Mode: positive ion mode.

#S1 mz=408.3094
strong (>30%): 337.2517 [C24H33O+ (loss of H9NO3)] 355.2621 [C24H35O2+ (loss of 2 H2O + NH3)] 373.2725 [C24H37O3+ (loss of H2O + NH3)]
medium (5-30%): 81.0697 [C6H9+] 93.0698 [C7H9+] 95.0852 [C7H11+] 105.0697 [C8H9+] 107.0856 [C8H11+] 119.0855 [C9H11+] 121.1008 [C9H13+] 133.1009 [C10H13+] 135.1165 [C10H15+] 145.1012 [C11H13+] 147.1162 [C11H15+] 157.1011 [C12H13+] 159.1167 [C12H15+] 161.1322 [C12H17+] 171.1167 [C13H15+] 173.1323 [C13H17+] 185.1324 [C14H17+] 213.1626 [C16H21+] 227.1788 319.2425 [C24H31+ (loss of H11NO4)] 408.3101 [C24H42NO4+ precursor]
weak (<5%): 91.0541 [C7H7+] 123.0804 [C8H11O+] 131.0853 [C10H11+] 183.1168 [C14H15+] 199.1475 [C15H19+] 211.1474 [C16H19+] 225.1638 285.2208
Assignment: [M+NH4]+ of C24H38O4; a weak lead is 7alpha-hydroxy-3-oxo-5beta-cholan-24-oate, CC(CCC(=O)O)C1CCC2C3C(O)CC4CC(=O)CCC4(C)C3CCC12C or something close to it. Class: Steroids and steroid derivatives. RT 408 s.
Chance of each structure for C24H38O4 [M+NH4]+: Apocholic acid, CC(CCC(=O)O)C1CCC2=C3CCC4CC(O)CCC4(C)C3CC(O)C21C (30%); 7alpha-hydroxy-3-oxo-5beta-cholan-24-oate, CC(CCC(=O)O)C1CCC2C3C(O)CC4CC(=O)CCC4(C)C3CCC12C (12%); none of these (58%)

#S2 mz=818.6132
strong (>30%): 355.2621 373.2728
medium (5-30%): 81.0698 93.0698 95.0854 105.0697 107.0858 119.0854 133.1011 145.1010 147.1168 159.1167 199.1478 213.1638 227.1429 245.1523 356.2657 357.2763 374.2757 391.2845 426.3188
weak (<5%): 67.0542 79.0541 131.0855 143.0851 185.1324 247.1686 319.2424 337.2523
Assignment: Small ions: 159.1167 C12H15+, 147.1168 C11H15+, 145.1010 C11H13+, 133.1011 C10H13+, 119.0854 C9H11+, 107.0858 C8H11+, 105.0697 C8H9+, 95.0854 C7H11+, 93.0698 C7H9+, 81.0698 C6H9+. No confident formula. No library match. RT 413 s.

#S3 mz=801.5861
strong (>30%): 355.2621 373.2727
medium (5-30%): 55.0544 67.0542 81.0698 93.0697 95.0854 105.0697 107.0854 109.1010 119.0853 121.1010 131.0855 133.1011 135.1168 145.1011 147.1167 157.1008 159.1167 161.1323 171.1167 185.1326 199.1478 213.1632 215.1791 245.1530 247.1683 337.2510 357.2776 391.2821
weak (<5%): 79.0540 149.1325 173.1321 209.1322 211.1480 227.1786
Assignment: Small ions: 171.1167 C13H15+, 161.1323 C12H17+, 159.1167 C12H15+, 157.1008 C12H13+, 147.1167 C11H15+, 145.1011 C11H13+, 135.1168 C10H15+, 133.1011 C10H13+, 131.0855 C10H11+, 121.1010 C9H13+, 119.0853 C9H11+, 109.1010 C8H13+, 107.0854 C8H11+, 105.0697 C8H9+, 95.0854 C7H11+, 93.0697 C7H9+, 81.0698 C6H9+, 67.0542 C5H7+, 55.0544 C4H7+. No confident formula. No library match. RT 410 s.

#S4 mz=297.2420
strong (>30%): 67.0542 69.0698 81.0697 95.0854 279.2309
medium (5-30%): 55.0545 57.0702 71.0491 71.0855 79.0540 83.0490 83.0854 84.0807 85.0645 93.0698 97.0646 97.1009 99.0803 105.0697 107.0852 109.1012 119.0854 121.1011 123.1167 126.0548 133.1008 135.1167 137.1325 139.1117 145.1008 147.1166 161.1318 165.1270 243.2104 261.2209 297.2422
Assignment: Mass differences fit H2O to 279.2309, 2 H2O to 261.2209, 3 H2O to 243.2104. Small ions: 165.1270 C11H17O+, 139.1117 C9H15O+, 137.1325 C10H17+, 135.1167 C10H15+, 123.1167 C9H15+, 121.1011 C9H13+, 109.1012 C8H13+, 107.0852 C8H11+, 99.0803 C6H11O+, 97.1009 C7H13+, 97.0646 C6H9O+, 95.0854 C7H11+, 93.0698 C7H9+, 85.0645 C5H9O+, 84.0807 C5H10N+, 83.0854 C6H11+, 83.0490 C5H7O+, 81.0697 C6H9+, 79.0540 C6H7+, 71.0855 C5H11+, 71.0491 C4H7O+, 69.0698 C5H9+, 67.0542 C5H7+, 57.0702 C4H9+, 55.0545 C4H7+. No confident formula. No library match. RT 415 s.

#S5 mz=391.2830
strong (>30%): 145.1010 [C11H13+] 309.2571 [C23H33+ (loss of CH6O4)] 355.2622 [C24H35O2+ (loss of 2 H2O)] 373.2722 [C24H37O3+ (loss of H2O)]
medium (5-30%): 55.0543 [C4H7+] 67.0542 [C5H7+] 69.0698 [C5H9+] 79.0541 [C6H7+] 81.0698 [C6H9+] 93.0697 [C7H9+] 95.0854 [C7H11+] 105.0698 [C8H9+] 107.0854 [C8H11+] 109.1012 [C8H13+] 117.0694 [C9H9+] 119.0853 [C9H11+] 121.1008 [C9H13+] 131.0851 [C10H11+] 133.1008 [C10H13+] 135.1166 [C10H15+] 143.0849 [C11H11+] 147.1168 [C11H15+] 149.1328 [C11H17+] 157.1006 [C12H13+] 159.1169 [C12H15+] 161.1322 [C12H17+] 171.1163 [C13H15+] 173.1319 [C13H17+] 187.1474 [C14H19+] 199.1478 [C15H19+] 201.1634 [C15H21+] 213.1629 [C16H21+] 215.1786 [C16H23+] 227.1774 319.2415 [C24H31+ (loss of H8O4)] 337.2501
Assignment: Likely formula C24H38O4 ([M+H]+, ion C24H39O4+). Class: Steroids and steroid derivatives. RT 412 s.
Chance of each structure for C24H38O4 [M+H]+: Apocholic acid, CC(CCC(=O)O)C1CCC2=C3CCC4CC(O)CCC4(C)C3CC(O)C21C (30%); CC(CCC(=O)O)C1CCC2C3CCC4CCCCC4(C)C3C(=O)C(O)C12C (8%); 3beta-Hydroxy-11-oxo-5beta-cholan-24-oic Acid, CC(CCC(=O)O)C1CCC2C3CCC4CC(O)CCC4(C)C3C(=O)CC12C (6%); 3a,7k-chenodeoxy-cholic-acid, CC(CCC(=O)O)C1CCC2C3C(=O)CC4CC(O)CCC4(C)C3CCC12C (4%); none of these (52%)

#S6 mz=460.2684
strong (>30%): 119.0854 [C9H11+]
medium (5-30%): 107.0854 [C8H11+] 135.0803 [C9H11O+] 415.2115 [C24H31O6+ (loss of C2H7N)]
weak (<5%): 69.0334 [C4H5O+] 281.1378 [C15H21O5+]
Assignment: Likely formula C26H34O6 ([M+NH4]+, ion C26H38NO6+). A better scan would help confirm this. RT 414 s.

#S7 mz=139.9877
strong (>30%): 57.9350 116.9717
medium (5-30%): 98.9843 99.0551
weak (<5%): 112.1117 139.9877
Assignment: Reads as inorganic or metal-containing ion. RT 416 s.

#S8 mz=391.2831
strong (>30%): 145.1010 [C11H13+] 309.2574 [C23H33+ (loss of CH6O4)] 355.2620 [C24H35O2+ (loss of 2 H2O)] 373.2724 [C24H37O3+ (loss of H2O)]
medium (5-30%): 67.0542 [C5H7+] 69.0698 [C5H9+] 79.0541 [C6H7+] 81.0697 [C6H9+] 83.0852 [C6H11+] 93.0697 [C7H9+] 95.0854 [C7H11+] 105.0699 [C8H9+] 107.0854 [C8H11+] 109.1011 [C8H13+] 119.0855 [C9H11+] 121.1010 [C9H13+] 131.0853 [C10H11+] 133.1008 [C10H13+] 135.0799 [C9H11O+] 135.1166 [C10H15+] 143.0853 [C11H11+] 147.1171 [C11H15+] 149.1323 [C11H17+] 157.1009 [C12H13+] 159.1162 [C12H15+] 161.1319 [C12H17+] 173.1326 [C13H17+] 185.1324 [C14H17+] 199.1474 [C15H19+] 201.1634 [C15H21+] 213.1638 [C16H21+] 215.1789 [C16H23+] 227.1790 [C17H23+] 245.1544 319.2416 [C24H31+ (loss of H8O4)] 337.2516 [C24H33O+ (loss of 3 H2O)]
Assignment: Likely formula C24H38O4 ([M+H]+, ion C24H39O4+). Class: Steroids and steroid derivatives. RT 416 s.
Chance of each structure for C24H38O4 [M+H]+: Apocholic acid, CC(CCC(=O)O)C1CCC2=C3CCC4CC(O)CCC4(C)C3CC(O)C21C (30%); CC(CCC(=O)O)C1CCC2C3CCC4CCCCC4(C)C3C(=O)C(O)C12C (8%); 3beta-Hydroxy-11-oxo-5beta-cholan-24-oic Acid, CC(CCC(=O)O)C1CCC2C3CCC4CC(O)CCC4(C)C3C(=O)CC12C (6%); 3a,7k-chenodeoxy-cholic-acid, CC(CCC(=O)O)C1CCC2C3C(=O)CC4CC(O)CCC4(C)C3CCC12C (4%); none of these (52%)

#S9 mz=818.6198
strong (>30%): 285.2419 [C17H33O3+] 355.2624 [C24H35O2+] 373.2726 [C24H37O3+] 408.2500 [C23H36O6+•] 426.2603 [C23H38O7+•]
medium (5-30%): 55.0545 [C4H7+] 57.0700 [C4H9+] 62.0601 67.0542 [C5H7+] 71.0854 [C5H11+] 81.0698 [C6H9+] 83.0855 [C6H11+] 93.0698 [C7H9+] 95.0852 [C7H11+] 105.0696 [C8H9+] 107.0853 [C8H11+] 109.1011 [C8H13+] 119.0854 [C9H11+] 121.1013 [C9H13+] 131.0856 [C10H11+] 133.1011 [C10H13+] 145.1008 [C11H13+] 147.1167 [C11H15+] 159.1166 [C12H15+] 161.1319 [C12H17+] 171.1164 [C13H15+] 199.1476 [C15H19+] 213.1630 [C16H21+] 245.1526 [C16H21O2+] 254.2012 254.2469 [C16H32NO+] 356.2668 357.2781 [C24H37O2+] 391.2813 426.3202 [C24H44NO5+]
weak (<5%): 85.1009 [C6H13+]
Assignment: Best ion formula, uncertain: C41H88NO14+. This spectrum alone may not be enough to confirm it. RT 410 s.

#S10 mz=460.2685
strong (>30%): 119.0854 [C9H11+]
medium (5-30%): 107.0853 [C8H11+] 135.0802 [C9H11O+] 415.2105 [C24H31O6+ (loss of C2H7N)]
weak (<5%): 69.0335 [C4H5O+]
Assignment: Best ion formula, uncertain: C26H38NO6+. A better scan would help confirm this. RT 418 s.

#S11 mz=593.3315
strong (>30%): 180.1017 [C10H14NO2+] 303.1697 [C17H23N2O3+]
medium (5-30%): 124.0755 [C7H10NO+] 138.0909 [C8H12NO+] 164.0699 [C9H10NO2+] 343.1647 [C19H23N2O4+] 344.1695 468.2484 [C26H34N3O5+]
weak (<5%): 136.0756 [C8H10NO+]
Assignment: [M+H]+ of C33H44N4O6, probably Urobilinogen, CCC1=C(C)C(Cc2[nH]c(Cc3[nH]c(CC4NC(=O)C(C)=C4CC)c(C)c3CCC(=O)O)c(CCC(=O)O)c2C)NC1=O. Class: Tetrapyrroles and derivatives. RT 415 s.
Chance of each structure for C33H44N4O6 [M+H]+: Urobilinogen, CCC1=C(C)C(Cc2[nH]c(Cc3[nH]c(CC4NC(=O)C(C)=C4CC)c(C)c3CCC(=O)O)c(CCC(=O)O)c2C)NC1=O (71%); CCC1=C(C)C(Cc2[nH]c(Cc3[nH]c(CC4NC(=O)C(CC)=C4C)c(C)c3CCC(=O)O)c(CCC(=O)O)c2C)NC1=O (6%); none of these (23%)

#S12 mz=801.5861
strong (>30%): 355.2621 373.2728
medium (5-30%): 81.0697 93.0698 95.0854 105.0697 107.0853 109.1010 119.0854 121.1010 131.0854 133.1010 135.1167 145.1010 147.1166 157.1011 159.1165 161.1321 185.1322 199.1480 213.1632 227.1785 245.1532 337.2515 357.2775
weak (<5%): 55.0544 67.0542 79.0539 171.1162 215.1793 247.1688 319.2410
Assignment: Small ions: 161.1321 C12H17+, 159.1165 C12H15+, 157.1011 C12H13+, 147.1166 C11H15+, 145.1010 C11H13+, 135.1167 C10H15+, 133.1010 C10H13+, 131.0854 C10H11+, 121.1010 C9H13+, 119.0854 C9H11+, 109.1010 C8H13+, 107.0853 C8H11+, 105.0697 C8H9+, 95.0854 C7H11+, 93.0698 C7H9+, 81.0697 C6H9+. No confident formula. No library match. RT 417 s.

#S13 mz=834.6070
strong (>30%): 355.2621 [C24H35O2+] 373.2728 [C24H37O3+] 426.3203 [C24H44NO5+]
medium (5-30%): 81.0697 [C6H9+] 93.0695 [C7H9+] 95.0854 [C7H11+] 107.0853 [C8H11+] 119.0854 [C9H11+] 121.1009 [C9H13+] 131.0863 133.1007 [C10H13+] 145.1007 [C11H13+] 147.1162 [C11H15+] 159.1167 [C12H15+] 171.1168 [C13H15+] 173.1328 [C13H17+] 185.1326 [C14H17+] 199.1480 [C15H19+] 213.1635 [C16H21+] 239.1792 [C18H23+] 245.1528 [C16H21O2+] 391.2837 [C24H39O4+]
weak (<5%): 105.0696 [C8H9+] 175.1473 [C13H19+] 227.1789 [C17H23+] 247.1682 [C16H23O2+] 261.1861 337.2533 [C24H33O+] 373.2243
Assignment: [2M+NH4]+ of C24H40O5; best candidate, uncertain: cholic acid, CC(CCC(=O)O)C1CCC2C3C(O)CC4CC(O)CCC4(C)C3CC(O)C12C. Class: Steroids and steroid derivatives. Another ion of the same compound would help confirm this. RT 413 s.

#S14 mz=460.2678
strong (>30%): 119.0854 [C9H11+]
medium (5-30%): 107.0854 [C8H11+] 135.0802 [C9H11O+] 415.2095 [C24H31O6+ (loss of C2H7N)]
weak (<5%): 69.0335 [C4H5O+] 149.0961 [C10H13O+]
Assignment: Best ion formula, uncertain: C26H38NO6+. A better scan would help confirm this. RT 411 s.

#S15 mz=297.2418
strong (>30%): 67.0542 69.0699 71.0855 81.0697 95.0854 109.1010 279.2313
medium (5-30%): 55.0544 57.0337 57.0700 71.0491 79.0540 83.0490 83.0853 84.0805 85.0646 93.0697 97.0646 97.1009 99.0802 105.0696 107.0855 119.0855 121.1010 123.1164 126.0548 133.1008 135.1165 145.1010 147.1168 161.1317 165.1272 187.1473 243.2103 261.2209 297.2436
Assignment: Mass differences fit H2O to 279.2313, 2 H2O to 261.2209, 3 H2O to 243.2103. Small ions: 165.1272 C11H17O+, 135.1165 C10H15+, 123.1164 C9H15+, 121.1010 C9H13+, 109.1010 C8H13+, 107.0855 C8H11+, 99.0802 C6H11O+, 97.1009 C7H13+, 97.0646 C6H9O+, 95.0854 C7H11+, 93.0697 C7H9+, 85.0646 C5H9O+, 84.0805 C5H10N+, 83.0853 C6H11+, 83.0490 C5H7O+, 81.0697 C6H9+, 79.0540 C6H7+, 71.0855 C5H11+, 71.0491 C4H7O+, 69.0699 C5H9+, 67.0542 C5H7+, 57.0700 C4H9+, 57.0337 C3H5O+, 55.0544 C4H7+. Commonly read as 84.0805 (lysine or pipecolate immonium), though other structures fit. No confident formula. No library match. RT 409 s.

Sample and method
Sample origin: Mus musculus
Mass spectrometer: Q Exactive
This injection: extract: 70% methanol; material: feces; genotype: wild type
Study: BAAT knockout mouse metabolome
Tags: Mouse, bile acid, BAAT
Repository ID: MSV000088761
